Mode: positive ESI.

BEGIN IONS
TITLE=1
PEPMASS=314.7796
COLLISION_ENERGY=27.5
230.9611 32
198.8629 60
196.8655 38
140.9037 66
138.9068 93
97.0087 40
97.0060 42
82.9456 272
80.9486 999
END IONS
Likely inorganic or metal-containing ion. Confidence 0.80. The spectrum may be mixed. tR 1.0 min.

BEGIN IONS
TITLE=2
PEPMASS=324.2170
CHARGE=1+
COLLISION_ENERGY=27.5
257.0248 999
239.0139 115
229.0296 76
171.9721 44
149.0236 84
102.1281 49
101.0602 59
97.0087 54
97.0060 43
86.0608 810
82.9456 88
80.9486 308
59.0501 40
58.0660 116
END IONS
Composition C18H30NO4+; not identified further. This scan alone may not settle the call. tR 1.0 min.

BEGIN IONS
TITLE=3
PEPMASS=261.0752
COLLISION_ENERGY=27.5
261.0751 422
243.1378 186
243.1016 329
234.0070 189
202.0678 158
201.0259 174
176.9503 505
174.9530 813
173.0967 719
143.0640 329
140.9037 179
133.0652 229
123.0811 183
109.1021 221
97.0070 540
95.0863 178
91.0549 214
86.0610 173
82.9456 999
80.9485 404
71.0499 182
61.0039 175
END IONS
By mass alone: 123.0811 C8H11O+, 91.0549 C7H7+. Often a marker: 91.0549 (benzyl or tropylium); isomers are possible. No confident formula. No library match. The spectrum may be mixed. tR 1.0 min.

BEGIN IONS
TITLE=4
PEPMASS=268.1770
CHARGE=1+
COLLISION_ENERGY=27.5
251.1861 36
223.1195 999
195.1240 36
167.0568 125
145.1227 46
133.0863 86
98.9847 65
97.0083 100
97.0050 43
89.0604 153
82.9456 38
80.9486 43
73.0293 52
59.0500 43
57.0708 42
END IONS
Neutral losses: C2H7N to 223.1195. By mass alone: 167.0568 C6H7N4O2+, 133.0863 C6H13O3+, 89.0604 C4H9O2+. Often a marker: 89.0604 (polyethylene glycol unit); isomers are possible. Candidate ion formulas, none certain: C12H22N5O2+, score 0.11. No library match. tR 1.0 min.

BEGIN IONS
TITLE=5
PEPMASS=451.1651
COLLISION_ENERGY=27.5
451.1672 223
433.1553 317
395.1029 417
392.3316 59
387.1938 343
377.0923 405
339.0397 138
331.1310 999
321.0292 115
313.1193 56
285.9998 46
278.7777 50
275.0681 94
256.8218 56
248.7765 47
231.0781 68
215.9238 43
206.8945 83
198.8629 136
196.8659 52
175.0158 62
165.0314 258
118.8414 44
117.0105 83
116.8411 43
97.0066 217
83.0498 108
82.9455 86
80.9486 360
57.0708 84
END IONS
Neutral losses: H2O to 433.1553, C4H8 to 395.1029. Candidate ion formulas, none certain: C19H33O8P2+, score 0.76; C20H33ClO7P+, score 0.09. Top candidate: [M+H]+ of C19H32O8P2. Under C19H33O8P2+: peaks explained: 433.1553 C19H31O7P2+, 395.1029 C15H25O8P2+, 377.0923 C15H23O7P2+, 339.0397 C11H17O8P2+, 321.0292 C11H15O7P2+, 231.0781 C10H16O4P+, 175.0158 C6H8O4P+, 165.0314 C5H10O4P+, 83.0498 C5H7O+, 57.0708 C4H9+. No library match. tR 1.1 min.

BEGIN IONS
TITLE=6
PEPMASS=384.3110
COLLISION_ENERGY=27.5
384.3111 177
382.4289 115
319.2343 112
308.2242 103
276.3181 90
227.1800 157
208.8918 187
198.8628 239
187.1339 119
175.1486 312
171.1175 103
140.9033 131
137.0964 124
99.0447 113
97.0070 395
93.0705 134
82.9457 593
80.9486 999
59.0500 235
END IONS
Ion formula probably C22H42NO4+. The call may need more than this one scan. Much of the strong signal is not assigned to this ion. tR 1.1 min.

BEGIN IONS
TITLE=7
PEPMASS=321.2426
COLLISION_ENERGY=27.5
303.2323 229 C20H31O2+ (H2O lost)
285.2222 231 C20H29O+ (2 H2O lost)
248.1030 147
187.1488 134 C14H19+ (C6H14O3 lost)
187.0866 138
186.0587 219
175.1484 999 C13H19+ (C7H14O3 lost)
171.1380 201 C10H19O2+ (C10H14O lost)
161.1328 245 C12H17+ (C8H16O3 lost)
159.1171 304 C12H15+ (C8H18O3 lost)
151.1119 142 C10H15O+ (C10H18O2 lost)
149.1327 185 C11H17+ (C9H16O3 lost)
147.1170 316 C11H15+ (C9H18O3 lost)
145.1018 157 C11H13+ (C9H20O3 lost)
135.1171 309 C10H15+ (C10H18O3 lost)
133.1014 542 C10H13+ (C10H20O3 lost)
123.0810 140 C8H11O+ (C12H22O2 lost)
121.1015 512 C9H13+
119.0860 585 C9H11+
114.0375 161
113.0604 126 C6H9O2+
111.0810 171 C7H11O+
109.1018 215 C8H13+
107.0861 220 C8H11+
105.0703 191 C8H9+
101.0603 133 C5H9O2+
99.0446 336 C5H7O2+
97.0651 124 C6H9O+
97.0080 525
95.0861 301 C7H11+
93.0705 590 C7H9+
91.0550 147 C7H7+
85.0655 352 C5H9O+
82.9454 160
81.0706 320 C6H9+
80.9487 135
END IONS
C20H33O3+; most likely C20H32O3 as [M+H]+. No structure assigned. This scan alone may not settle the call. Confidence 0.72. tR 1.1 min.

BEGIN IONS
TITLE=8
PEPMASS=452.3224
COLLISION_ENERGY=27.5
449.7748 60
396.1080 62
388.1974 68
378.0955 71
332.1348 121
317.1960 393
273.1703 50
261.1338 61
257.0190 50
255.1601 88
239.1499 174 C10H23O6+
221.9768 57
217.1077 164 C10H17O5+
203.8661 63
198.8633 72
177.1132 56 C8H17O4+
163.1332 999 C8H19O3+ (piece *OCCOCCOCCCC)
157.0864 142 C8H13O3+
155.0706 621 C8H11O3+
149.1177 167 C7H17O3+
145.1227 748 C8H17O2+ (piece *CCOCCOCCCC)
133.0863 253 C6H13O3+
121.1227 55
112.0826 51
111.0446 86 C6H7O2+
107.0709 148 C4H11O3+
101.0965 53 C6H13O+ (piece *CCOCCCC)
97.0064 124
89.0604 876 C4H9O2+
82.9457 123
80.9486 154
71.0864 52 C5H11+
69.0707 49 C5H9+
57.0708 102 C4H9+ (piece *CCCC)
56.0858 41
END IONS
[M+NH4]+ of C22H42O8, probably Bis[2-(2-butoxyethoxy)ethyl] hexandioate, CCCCOCCOCCOC(=O)CCCCC(=O)OCCOCCOCCCC. Confidence 0.71. tR 1.1 min.
Candidates for C22H42O8 [M+NH4]+, with the chance of each: Bis[2-(2-butoxyethoxy)ethyl] hexandioate, CCCCOCCOCCOC(=O)CCCCC(=O)OCCOCCOCCCC 71% | none of these 29%

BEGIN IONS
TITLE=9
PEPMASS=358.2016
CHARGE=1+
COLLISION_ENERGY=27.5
355.9053 216
295.1913 267
264.1517 184 C19H20O+•
227.8054 174
223.1737 206
215.0828 287
155.1066 195 C9H15O2+
153.0914 422 C9H13O2+
149.0236 419 C8H5O3+
135.0920 999
125.8906 168
122.1263 164
119.1466 164
115.0394 600 C5H7O3+
103.0761 201 C5H11O2+
97.0079 500
91.0548 882 C7H7+
89.0604 167
87.0446 205 C4H7O2+
86.8645 162
59.0500 227 C3H7O+
57.0708 238 C4H9+
END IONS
Ion formula probably C21H28NO4+. This scan alone may not settle the call. Confidence 0.78. tR 1.2 min.

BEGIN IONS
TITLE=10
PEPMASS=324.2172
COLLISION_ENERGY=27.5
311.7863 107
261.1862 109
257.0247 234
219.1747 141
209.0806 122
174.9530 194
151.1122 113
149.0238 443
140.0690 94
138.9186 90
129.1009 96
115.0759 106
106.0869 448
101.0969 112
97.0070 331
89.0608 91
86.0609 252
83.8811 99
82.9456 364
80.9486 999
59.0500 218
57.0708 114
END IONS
Ion formula probably C18H30NO4+. tR 1.2 min.

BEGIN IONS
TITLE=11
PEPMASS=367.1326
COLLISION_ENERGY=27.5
363.1794 57
355.4079 53
335.1063 120 C16H19N2O4S+ (CH4O lost)
306.8526 95
302.9792 48
287.7741 47
248.0096 47
234.0590 56 C12H12NO2S+ (C5H11NO3 lost)
232.0637 70
220.0430 191 C11H10NO2S+ (C6H13NO3 lost)
218.0482 60 C8H12NO4S+ (C9H11NO lost)
217.0647 408
208.0973 52 C11H14NO3+ (C6H9NO2S lost)
203.0821 58 C11H11N2O2+ (C6H12O3S lost)
180.8948 71
172.0432 64 C7H10NO2S+ (C10H13NO3 lost)
160.0431 999 C6H10NO2S+
134.8235 42
116.0710 72 C5H10NO2+
114.0376 42 C5H8NS+
97.0081 93
97.0055 56
91.0549 51 C7H7+
90.0556 244 C3H8NO2+
82.9457 55
80.9486 132
71.0280 50
62.0795 45
59.0072 43
END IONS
C17H23N2O5S+; most likely C17H22N2O5S as [M+H]+. No structure assigned. Confidence 0.73. tR 1.2 min.
Candidates for C17H22N2O5S [M+H]+, with the chance of each: COC(=O)C(NC(=O)Cc1ccccc1)C1NC(C(=O)O)C(C)(C)S1 11% | none of these 89%

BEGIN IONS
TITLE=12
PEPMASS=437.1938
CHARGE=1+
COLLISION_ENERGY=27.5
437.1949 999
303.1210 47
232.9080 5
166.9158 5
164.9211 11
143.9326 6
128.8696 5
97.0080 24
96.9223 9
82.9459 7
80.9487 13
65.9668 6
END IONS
Ion formula probably C24H30NaO6+. This scan alone may not settle the call. tR 1.2 min.

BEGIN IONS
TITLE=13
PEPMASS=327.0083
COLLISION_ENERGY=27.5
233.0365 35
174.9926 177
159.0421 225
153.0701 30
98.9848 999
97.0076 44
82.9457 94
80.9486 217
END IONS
Ion formula probably C9H19Cl3O4P+. The spectrum may be mixed. tR 1.3 min.

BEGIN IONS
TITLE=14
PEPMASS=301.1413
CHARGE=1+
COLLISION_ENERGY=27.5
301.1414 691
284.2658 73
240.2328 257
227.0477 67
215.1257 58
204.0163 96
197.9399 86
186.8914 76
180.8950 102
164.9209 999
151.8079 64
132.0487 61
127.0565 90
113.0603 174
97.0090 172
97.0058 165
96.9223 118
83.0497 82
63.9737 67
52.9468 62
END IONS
Ion formula probably C16H22NaO4+. This scan alone may not settle the call. Much of the strong signal is not assigned to this ion. tR 1.3 min.

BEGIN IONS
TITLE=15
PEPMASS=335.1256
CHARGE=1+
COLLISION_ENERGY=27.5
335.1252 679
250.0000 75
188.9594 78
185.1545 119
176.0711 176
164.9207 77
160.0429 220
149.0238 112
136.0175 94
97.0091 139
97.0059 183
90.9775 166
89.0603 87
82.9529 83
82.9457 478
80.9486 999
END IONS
Composition C19H20NaO4+; not identified further. Another ion of the same compound would help confirm this. Much of the strong signal is not assigned to this ion. The spectrum may be mixed. tR 1.3 min.

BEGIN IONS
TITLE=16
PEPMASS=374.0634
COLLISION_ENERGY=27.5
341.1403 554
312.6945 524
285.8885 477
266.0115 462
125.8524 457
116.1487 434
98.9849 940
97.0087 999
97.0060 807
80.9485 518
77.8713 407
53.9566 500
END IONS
Likely inorganic or metal-containing ion. This scan alone may not settle the call. Confidence 0.78. tR 1.3 min.

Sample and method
Sample origin: Homo sapiens
Instrument: Thermo Q Exactive Orbitrap
This injection: time: day 19; strain: TERT-hWA; extract: ACN phase; treatment: adipogenic differentiation cocktail; method: ACN phase; reversed phase C18; positive mode; material: Adipocyte spheroids
Study: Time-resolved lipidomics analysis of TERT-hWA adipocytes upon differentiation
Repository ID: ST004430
